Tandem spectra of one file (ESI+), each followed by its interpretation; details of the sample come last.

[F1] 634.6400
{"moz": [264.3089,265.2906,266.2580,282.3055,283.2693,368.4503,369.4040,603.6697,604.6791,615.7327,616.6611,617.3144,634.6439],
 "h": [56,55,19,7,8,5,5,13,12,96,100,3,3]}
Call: Best ion formula, uncertain: C42H82NO2+. The selected precursor is its M+2 isotope peak. Retention time: 25.2 min.

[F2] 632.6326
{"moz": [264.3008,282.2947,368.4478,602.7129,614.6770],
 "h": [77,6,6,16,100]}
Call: Composition C42H82NO2+; not identified further. This scan alone may not settle the call. Much of the strong signal is not assigned to this ion. Retention time: 25.3 min.

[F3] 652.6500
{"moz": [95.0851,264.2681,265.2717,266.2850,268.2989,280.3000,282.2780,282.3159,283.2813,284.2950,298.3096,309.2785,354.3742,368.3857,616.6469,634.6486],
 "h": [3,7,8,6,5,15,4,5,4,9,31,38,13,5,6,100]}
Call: Best ion formula, uncertain: C42H84NO3+. The selected precursor is its M+2 isotope peak. Retention time: 25.3 min.

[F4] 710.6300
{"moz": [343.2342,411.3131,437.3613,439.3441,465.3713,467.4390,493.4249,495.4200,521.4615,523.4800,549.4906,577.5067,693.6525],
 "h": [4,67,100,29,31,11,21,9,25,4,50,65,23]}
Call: Composition C43H84NO6+; not identified further. This scan alone may not settle the call. Retention time: 25.3 min.

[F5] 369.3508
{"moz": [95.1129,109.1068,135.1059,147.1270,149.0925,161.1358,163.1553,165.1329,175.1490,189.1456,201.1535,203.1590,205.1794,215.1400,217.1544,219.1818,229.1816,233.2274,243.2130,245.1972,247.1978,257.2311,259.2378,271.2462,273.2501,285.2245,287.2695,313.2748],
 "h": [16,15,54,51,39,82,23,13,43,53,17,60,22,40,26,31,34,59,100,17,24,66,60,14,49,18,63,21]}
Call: Composition C27H45+; not identified further. This scan alone may not settle the call. Much of the strong signal is not assigned to this ion. Retention time: 25.3 min.

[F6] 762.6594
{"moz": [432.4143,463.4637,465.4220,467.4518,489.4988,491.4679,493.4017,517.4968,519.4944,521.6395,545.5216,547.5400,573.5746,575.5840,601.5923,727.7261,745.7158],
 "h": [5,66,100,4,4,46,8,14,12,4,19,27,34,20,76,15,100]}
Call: Composition C47H88NO6+; not identified further. This scan alone may not settle the call. Retention time: 25.4 min.

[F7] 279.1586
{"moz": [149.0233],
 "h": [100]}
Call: C16H23O4+; most likely C16H22O4 as [M+H]+. No structure assigned. Retention time: 25.4 min.
Annotated peaks: 149.0233 C8H5O3+
Chance of each structure for C16H22O4 [M+H]+: Diisobutyl phthalate, CC(C)COC(=O)c1ccccc1C(=O)OCC(C)C, p=0.29; Dibutyl phthalate, CCCCOC(=O)c1ccccc1C(=O)OCCCC, p=0.08; Octyl hydrogen phthalate, CCCCCCCCOC(=O)c1ccccc1C(=O)O, p=0.07; none of these, p=0.56

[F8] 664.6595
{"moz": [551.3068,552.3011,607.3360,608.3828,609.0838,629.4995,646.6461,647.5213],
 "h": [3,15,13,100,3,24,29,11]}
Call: Best ion formula, uncertain: C43H86NO3+. This scan alone may not settle the call. Much of the strong signal is not assigned to this ion. Retention time: 25.5 min.

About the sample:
Instrument: LTQ Velos ETD
Study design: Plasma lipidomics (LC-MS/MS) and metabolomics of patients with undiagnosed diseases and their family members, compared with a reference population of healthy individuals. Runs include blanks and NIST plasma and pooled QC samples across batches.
Run type: pooled QC
Method: LC-MS/MS lipidomics, positive mode
Data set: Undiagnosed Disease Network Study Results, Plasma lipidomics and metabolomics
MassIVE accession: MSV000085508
